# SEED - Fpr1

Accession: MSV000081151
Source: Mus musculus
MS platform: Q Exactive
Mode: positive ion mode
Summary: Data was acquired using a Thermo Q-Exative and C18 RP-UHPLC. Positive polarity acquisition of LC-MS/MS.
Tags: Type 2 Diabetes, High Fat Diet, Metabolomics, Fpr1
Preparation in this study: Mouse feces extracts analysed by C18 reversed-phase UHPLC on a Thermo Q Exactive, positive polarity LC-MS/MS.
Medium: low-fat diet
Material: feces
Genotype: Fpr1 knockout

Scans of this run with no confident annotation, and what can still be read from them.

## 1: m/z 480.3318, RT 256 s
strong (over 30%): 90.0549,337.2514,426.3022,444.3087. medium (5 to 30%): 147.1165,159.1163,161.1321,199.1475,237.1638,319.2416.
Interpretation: [M+H]+ of C27H45NO6; probably Ala-CA, CC(NC(=O)CCC(C)C1CCC2C3C(O)CC4CC(O)CCC4(C)C3CC(O)C12C)C(=O)O or a near isomer. (p = 0.88).
Ranked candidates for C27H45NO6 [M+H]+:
8% Ala-CA, CC(NC(=O)CCC(C)C1CCC2C3C(O)CC4CC(O)CCC4(C)C3CC(O)C12C)C(=O)O
3% CC(CCC(=O)NCCC(=O)O)C1CCC2C3C(O)CC4CC(O)CCC4(C)C3CC(O)C12C
89% none of these
Peak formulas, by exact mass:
319.2416 C24H31+
237.1638 C18H21+
199.1475 C15H19+
161.1321 C12H17+
159.1163 C12H15+
147.1165 C11H15+
90.0549 C3H8NO2+

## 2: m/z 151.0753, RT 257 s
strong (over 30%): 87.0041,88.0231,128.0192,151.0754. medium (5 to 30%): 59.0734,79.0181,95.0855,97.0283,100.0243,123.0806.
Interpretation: Ion formula probably C9H11O2+. May be an in-source fragment. Some main peaks are unassigned, so the spectrum may be mixed.

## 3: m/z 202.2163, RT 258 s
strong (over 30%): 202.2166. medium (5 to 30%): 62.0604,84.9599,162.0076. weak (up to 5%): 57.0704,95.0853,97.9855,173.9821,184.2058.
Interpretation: Likely formula C12H27NO ([M+H]+, ion C12H28NO+).

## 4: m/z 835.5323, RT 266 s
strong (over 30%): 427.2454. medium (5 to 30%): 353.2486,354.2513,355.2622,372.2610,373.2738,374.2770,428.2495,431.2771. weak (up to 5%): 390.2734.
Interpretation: [2M+Na]+ of C24H38O5; a weak lead is 3-Dehydrocholic acid, CC(CCC(=O)O)C1CCC2C3C(O)CC4CC(=O)CCC4(C)C3CC(O)C12C or something close to it. This ion alone may not settle the call. (p = 0.54).
Peak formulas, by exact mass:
431.2771 C24H40NaO5+
427.2454 C24H36NaO5+
373.2738 C24H37O3+
355.2622 C24H35O2+
353.2486 C24H33O2+

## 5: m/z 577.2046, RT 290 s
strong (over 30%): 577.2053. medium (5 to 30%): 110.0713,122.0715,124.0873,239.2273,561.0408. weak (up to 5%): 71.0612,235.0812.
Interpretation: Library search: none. Formula: undetermined. Small ions: 124.0873 C6H10N3+, 122.0715 C6H8N3+, 110.0713 C5H8N3+. Often a marker: 110.0713 (histidine immonium); isomers are possible.

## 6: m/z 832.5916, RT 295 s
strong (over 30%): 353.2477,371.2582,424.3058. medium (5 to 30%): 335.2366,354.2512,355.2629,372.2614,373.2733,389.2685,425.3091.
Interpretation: Ion formula probably C48H82NO10+. (p = 0.57).
Peak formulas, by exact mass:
424.3058 C24H42NO5+
389.2685 C24H37O4+
373.2733 C24H37O3+
371.2582 C24H35O3+
355.2629 C24H35O2+
353.2477 C24H33O2+
335.2366 C24H31O+

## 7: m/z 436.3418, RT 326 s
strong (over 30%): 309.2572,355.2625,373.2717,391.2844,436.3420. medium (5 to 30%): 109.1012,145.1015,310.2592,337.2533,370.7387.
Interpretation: Likely formula C26H42O4 ([M+NH4]+, ion C26H46NO4+). (p = 0.87).
Ranked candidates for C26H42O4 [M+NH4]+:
13% CCOC(=O)CCC(C)C1CCC2C3CCC4CC(O)CCC4(C)C3CC(=O)C12C (in silico)
6% COC(=O)CCC(C)C1CCC2C3CCC4CC(OC)CCC4(C)C3CC(=O)C12C
81% none of these
Peak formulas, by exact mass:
436.3420 C26H46NO4+ precursor
391.2844 C24H39O4+
355.2625 C24H35O2+
337.2533 C24H33O+
309.2572 C23H33+
145.1015 C11H13+
109.1012 C8H13+

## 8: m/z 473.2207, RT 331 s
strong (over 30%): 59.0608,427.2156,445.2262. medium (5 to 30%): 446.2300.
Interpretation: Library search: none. Tentative formulas, best first: C32H29N2O2+ (66% of fragment height). Losses from the precursor: CO to 445.2262, CH2O2 to 427.2156. Small ions: 59.0608 C2H7N2+.

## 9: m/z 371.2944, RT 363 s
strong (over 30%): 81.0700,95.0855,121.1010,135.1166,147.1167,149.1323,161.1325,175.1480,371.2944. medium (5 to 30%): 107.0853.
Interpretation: [M+H-2H2O]+ of C25H42O4; probably Methyl Deoxycholate, COC(=O)CCC(C)C1CCC2C3CCC4CC(O)CCC4(C)C3CC(O)C12C or a near isomer. (p = 0.83).
Ranked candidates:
48% Methyl Deoxycholate, COC(=O)CCC(C)C1CCC2C3CCC4CC(O)CCC4(C)C3CC(O)C12C as [M+H-2H2O]+
6% COC(=O)CCC(C)C1CCC2C3C(O)CC4CC(O)CCC4(C)C3CCC12C as [M+H-2H2O]+
5% COC(=O)CCC(C)C1CCC2C3CCC4C=CCCC4(C)C3CC(O)C12C as [M+H-H2O]+
5% COC(=O)CCC(C)C1CCC2C3CCC4CC(O)CCC4(C)C3C(O)CC12C as [M+H-2H2O]+
3% CC(CCC(=O)O)C1(C)CCC2C3C(O)CC4CC(O)CCC4(C)C3CCC21C as [M+H-2H2O]+
33% none of these
Peak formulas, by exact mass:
371.2944 C25H39O2+ precursor
175.1480 C13H19+
161.1325 C12H17+
149.1323 C11H17+
147.1167 C11H15+
135.1166 C10H15+
121.1010 C9H13+
107.0853 C8H11+
95.0855 C7H11+
81.0700 C6H9+

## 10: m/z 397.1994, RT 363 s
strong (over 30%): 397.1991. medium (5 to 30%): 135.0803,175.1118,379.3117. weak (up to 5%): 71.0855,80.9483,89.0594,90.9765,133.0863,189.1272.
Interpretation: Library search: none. Formula: undetermined. Small ions: 135.0803 C9H11O+, 133.0863 C6H13O3+, 89.0594 C4H9O2+, 71.0855 C5H11+. Often a marker: 133.0863 (polyethylene glycol unit), 89.0594 (polyethylene glycol unit); isomers are possible.

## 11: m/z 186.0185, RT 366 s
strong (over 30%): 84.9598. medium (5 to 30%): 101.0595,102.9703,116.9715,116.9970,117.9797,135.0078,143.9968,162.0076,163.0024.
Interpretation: Reads as calcium adduct ion (CaC4H8N3O3+). (p = 0.61)

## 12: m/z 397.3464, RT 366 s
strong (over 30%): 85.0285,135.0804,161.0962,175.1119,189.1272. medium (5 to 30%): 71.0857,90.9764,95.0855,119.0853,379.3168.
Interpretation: The ion is C28H45O+. A better scan would help confirm this. (p = 0.92).
Ranked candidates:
12% CC(C)=CCCC(C)CCCC(C)=CCCC1(C)CCc2cc(C)cc(C)c2O1 as [M+H]+
4% CC(=CCCC1(C)CCc2cc(O)c(C)c(C)c2O1)CCCC(C)CCCC(C)C as [M+H-H2O]+
84% none of these
Peak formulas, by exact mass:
189.1272 C13H17O+
175.1119 C12H15O+
161.0962 C11H13O+
135.0804 C9H11O+
119.0853 C9H11+
95.0855 C7H11+
71.0857 C5H11+

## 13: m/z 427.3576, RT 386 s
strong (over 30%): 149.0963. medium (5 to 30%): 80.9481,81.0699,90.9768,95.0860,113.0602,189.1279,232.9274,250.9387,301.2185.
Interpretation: Likely formula C29H46O2 ([M+H]+, ion C29H47O2+). (p = 0.81).
Ranked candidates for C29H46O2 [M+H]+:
14% CC(C)=CCCC(C)=CCCC(C)CCCC1(C)CCc2c(C)c(O)c(C)c(C)c2O1
9% CC(=CCCC1(C)CCc2c(C)cc(C)c(C)c2O1)CCC=C(C)CCCC(C)CO (in silico)
77% none of these
Peak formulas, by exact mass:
189.1279 C13H17O+
149.0963 C10H13O+
113.0602 C6H9O2+
95.0860 C7H11+
81.0699 C6H9+

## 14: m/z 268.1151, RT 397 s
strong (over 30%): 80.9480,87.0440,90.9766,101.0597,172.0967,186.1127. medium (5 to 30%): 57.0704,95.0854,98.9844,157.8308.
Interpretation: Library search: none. Tentative formulas, best first: C11H19NNaO5+ (69% of fragment height). Small ions: 172.0967 C8H14NO3+, 101.0597 C5H9O2+, 95.0854 C7H11+, 87.0440 C4H7O2+, 57.0704 C4H9+.

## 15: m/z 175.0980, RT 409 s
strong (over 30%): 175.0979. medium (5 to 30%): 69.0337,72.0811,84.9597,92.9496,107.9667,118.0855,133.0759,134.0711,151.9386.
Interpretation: Ion formula probably C9H11N4+. This spectrum alone may not be enough to confirm it.

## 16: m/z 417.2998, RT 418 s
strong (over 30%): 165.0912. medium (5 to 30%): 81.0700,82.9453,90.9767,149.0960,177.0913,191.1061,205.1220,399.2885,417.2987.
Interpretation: Likely formula C26H40O4 ([M+H]+, ion C26H41O4+). Class: Prenol lipids. (p = 0.82).
Ranked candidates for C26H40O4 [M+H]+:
8% CC(=CCCCCC(C)C(=O)O)CCCC1(C)CCc2c(C)c(O)c(C)c(C)c2O1
5% CC(=CCCC(C)CCCC1(C)CCc2c(C)c(O)c(C)c(C)c2O1)CCC(=O)O (in silico)
87% none of these
Peak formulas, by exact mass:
417.2987 C26H41O4+ precursor
399.2885 C26H39O3+
205.1220 C13H17O2+
191.1061 C12H15O2+
177.0913 C11H13O2+
165.0912 C10H13O2+
149.0960 C10H13O+
81.0700 C6H9+

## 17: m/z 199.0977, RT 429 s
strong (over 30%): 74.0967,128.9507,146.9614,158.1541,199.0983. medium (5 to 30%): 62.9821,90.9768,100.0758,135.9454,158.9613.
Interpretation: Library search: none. Formula: undetermined.

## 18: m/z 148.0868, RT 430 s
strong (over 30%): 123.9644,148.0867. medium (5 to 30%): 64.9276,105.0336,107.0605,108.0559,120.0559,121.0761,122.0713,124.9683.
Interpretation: Ion formula probably C8H10N3+.

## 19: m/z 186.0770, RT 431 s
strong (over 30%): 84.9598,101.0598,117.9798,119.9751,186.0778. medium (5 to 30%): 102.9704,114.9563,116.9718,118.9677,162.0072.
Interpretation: Likely inorganic or metal-containing ion. (p = 0.80)

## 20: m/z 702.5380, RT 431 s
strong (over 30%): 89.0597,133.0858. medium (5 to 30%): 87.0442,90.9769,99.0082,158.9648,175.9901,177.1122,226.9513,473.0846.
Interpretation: [M+NH4]+ of C35H72O12; a weak lead is CCCCCCCCCCCCCOCCOCCOCCOCCOCCOCCOCCOCCOCCOCCOCCO or something close to it. Class: Organooxygen compounds. (p = 0.59).
Ranked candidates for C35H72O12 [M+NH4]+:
59% CCCCCCCCCCCCCOCCOCCOCCOCCOCCOCCOCCOCCOCCOCCOCCO
41% none of these
Peak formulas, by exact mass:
177.1122 C8H17O4+
133.0858 C6H13O3+
99.0082 C4H3O3+
89.0597 C4H9O2+
87.0442 C4H7O2+

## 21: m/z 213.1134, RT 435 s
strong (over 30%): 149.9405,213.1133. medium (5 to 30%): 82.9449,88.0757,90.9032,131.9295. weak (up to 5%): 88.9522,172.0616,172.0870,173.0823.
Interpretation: Likely inorganic or metal-containing ion. (p = 0.80)

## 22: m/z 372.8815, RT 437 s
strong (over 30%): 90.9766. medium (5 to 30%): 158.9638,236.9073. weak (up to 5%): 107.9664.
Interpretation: Likely inorganic or metal-containing ion. (p = 0.80)

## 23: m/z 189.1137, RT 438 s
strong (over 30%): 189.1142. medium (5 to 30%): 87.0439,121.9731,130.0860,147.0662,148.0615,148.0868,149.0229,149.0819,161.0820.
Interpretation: Ion formula probably C10H13N4+. This ion alone may not settle the call.

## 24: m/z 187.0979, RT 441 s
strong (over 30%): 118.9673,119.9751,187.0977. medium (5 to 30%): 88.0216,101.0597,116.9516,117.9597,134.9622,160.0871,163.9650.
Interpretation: Likely inorganic or metal-containing ion. A better scan would help confirm this. (p = 0.78)

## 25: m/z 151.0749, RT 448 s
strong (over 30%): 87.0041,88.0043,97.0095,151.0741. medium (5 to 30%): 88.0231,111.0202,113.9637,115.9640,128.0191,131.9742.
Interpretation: Ion formula probably C9H11O2+. This spectrum alone may not be enough to confirm it. Some main peaks are unassigned, so the spectrum may be mixed.

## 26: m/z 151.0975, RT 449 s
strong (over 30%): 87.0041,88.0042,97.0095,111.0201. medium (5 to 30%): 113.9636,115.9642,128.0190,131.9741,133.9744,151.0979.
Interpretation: Ion formula probably C7H11N4+. This spectrum alone may not be enough to confirm it. Some main peaks are unassigned, so the spectrum may be mixed.

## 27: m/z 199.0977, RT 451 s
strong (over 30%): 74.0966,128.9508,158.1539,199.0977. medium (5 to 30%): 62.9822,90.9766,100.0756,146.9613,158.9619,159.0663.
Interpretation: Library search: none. Formula: undetermined. Small ions: 159.0663 C8H7N4+.

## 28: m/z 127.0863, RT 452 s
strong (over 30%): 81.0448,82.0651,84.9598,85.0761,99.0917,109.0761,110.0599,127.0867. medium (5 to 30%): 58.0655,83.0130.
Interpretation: Likely formula C6H10N2O ([M+H]+, ion C6H11N2O+). (p = 0.74).
Peak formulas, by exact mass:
127.0867 C6H11N2O+ precursor
110.0599 C6H8NO+
109.0761 C6H9N2+
99.0917 C5H11N2+
85.0761 C4H9N2+
82.0651 C5H8N+
81.0448 C4H5N2+
58.0655 C3H8N+

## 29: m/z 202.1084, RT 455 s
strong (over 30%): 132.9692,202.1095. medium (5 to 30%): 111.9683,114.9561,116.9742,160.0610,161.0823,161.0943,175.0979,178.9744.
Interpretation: The ion is C10H12N5+. This ion alone may not settle the call.

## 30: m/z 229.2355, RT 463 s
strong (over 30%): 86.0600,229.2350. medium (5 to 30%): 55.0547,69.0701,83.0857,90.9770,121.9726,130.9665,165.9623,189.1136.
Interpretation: Ion formula probably C14H30NO+. The selected precursor is its M+1 isotope peak.
